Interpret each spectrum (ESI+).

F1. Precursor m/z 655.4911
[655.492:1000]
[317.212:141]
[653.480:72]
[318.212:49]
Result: Best ion formula, uncertain: C39H68NaO6+. Retention 652 s.

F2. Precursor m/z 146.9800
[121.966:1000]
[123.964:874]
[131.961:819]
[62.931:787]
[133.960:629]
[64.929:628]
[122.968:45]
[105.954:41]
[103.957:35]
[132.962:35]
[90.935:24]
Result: Likely inorganic or metal-containing ion. Retention 653 s.

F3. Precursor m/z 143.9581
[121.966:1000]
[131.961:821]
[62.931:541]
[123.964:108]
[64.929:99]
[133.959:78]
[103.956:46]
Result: Likely inorganic or metal-containing ion. Retention 654 s.

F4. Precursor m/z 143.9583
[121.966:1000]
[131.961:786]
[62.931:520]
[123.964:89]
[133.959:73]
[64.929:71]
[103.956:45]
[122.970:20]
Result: Likely inorganic or metal-containing ion. Retention 656 s.

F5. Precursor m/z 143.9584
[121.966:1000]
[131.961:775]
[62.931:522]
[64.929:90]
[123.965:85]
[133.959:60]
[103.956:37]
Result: Likely inorganic or metal-containing ion. Retention 662 s.

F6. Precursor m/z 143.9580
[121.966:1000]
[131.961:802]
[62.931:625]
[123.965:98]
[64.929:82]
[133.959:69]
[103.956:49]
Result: Likely inorganic or metal-containing ion. Retention 667 s.

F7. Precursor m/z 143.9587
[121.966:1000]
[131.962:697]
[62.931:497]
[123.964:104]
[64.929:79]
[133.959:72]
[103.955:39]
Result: Likely inorganic or metal-containing ion. Retention 670 s.

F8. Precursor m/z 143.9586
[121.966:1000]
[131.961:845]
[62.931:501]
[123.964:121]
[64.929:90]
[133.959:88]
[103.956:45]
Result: Likely inorganic or metal-containing ion. Retention 672 s.

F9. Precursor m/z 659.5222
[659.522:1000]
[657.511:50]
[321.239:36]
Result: Best ion formula, uncertain: C39H72NaO6+. This scan alone may not settle the call. Retention 678 s.

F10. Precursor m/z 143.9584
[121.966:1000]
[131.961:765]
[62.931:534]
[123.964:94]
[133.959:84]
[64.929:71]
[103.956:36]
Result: Likely inorganic or metal-containing ion. Retention 685 s.

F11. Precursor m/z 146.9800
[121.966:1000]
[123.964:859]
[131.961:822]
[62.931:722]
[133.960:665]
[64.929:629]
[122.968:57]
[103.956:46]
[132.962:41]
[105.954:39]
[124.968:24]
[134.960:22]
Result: Likely inorganic or metal-containing ion. Retention 686 s.

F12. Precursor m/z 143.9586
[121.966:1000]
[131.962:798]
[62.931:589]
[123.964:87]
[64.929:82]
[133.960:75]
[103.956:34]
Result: Likely inorganic or metal-containing ion. Retention 688 s.

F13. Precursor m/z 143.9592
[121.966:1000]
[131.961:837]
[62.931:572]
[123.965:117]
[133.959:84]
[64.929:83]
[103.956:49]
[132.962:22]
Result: Likely inorganic or metal-containing ion. Retention 690 s.

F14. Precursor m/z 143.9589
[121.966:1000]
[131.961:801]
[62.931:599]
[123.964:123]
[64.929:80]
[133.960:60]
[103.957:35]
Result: Likely inorganic or metal-containing ion. Retention 711 s.

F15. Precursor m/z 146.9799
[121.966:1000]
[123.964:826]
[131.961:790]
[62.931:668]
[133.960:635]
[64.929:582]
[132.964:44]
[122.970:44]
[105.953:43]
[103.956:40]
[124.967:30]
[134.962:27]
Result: Likely inorganic or metal-containing ion. Retention 718 s.

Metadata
Source given for the study: food metagenome
Acquired on: maXis
Study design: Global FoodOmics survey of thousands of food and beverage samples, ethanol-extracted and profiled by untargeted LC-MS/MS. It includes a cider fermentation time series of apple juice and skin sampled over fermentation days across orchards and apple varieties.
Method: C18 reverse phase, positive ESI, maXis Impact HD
Extract: ethanol-water
Material: food
Title: GFOP - Food - Plate1-26;28
Accession: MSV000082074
